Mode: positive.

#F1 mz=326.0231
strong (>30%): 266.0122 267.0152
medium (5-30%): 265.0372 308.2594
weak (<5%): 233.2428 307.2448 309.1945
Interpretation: Likely inorganic or metal-containing ion. This scan alone may not settle the call. Observed at 82.4 min.

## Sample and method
Sample origin: Homo sapiens
MS platform: LTQ Orbitrap Velos
Preparation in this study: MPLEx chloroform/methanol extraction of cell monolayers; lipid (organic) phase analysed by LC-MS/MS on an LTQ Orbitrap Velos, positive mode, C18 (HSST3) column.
Sample: time: 48 h; method: lipidomics LC-MS/MS, positive mode, C18 column, LTQ Orbitrap Velos; extract: MPLEx chloroform/methanol, organic phase (lipids); strain: Calu-3; treatment: mock infection; material: cultured lung cells, lipid extract
Project: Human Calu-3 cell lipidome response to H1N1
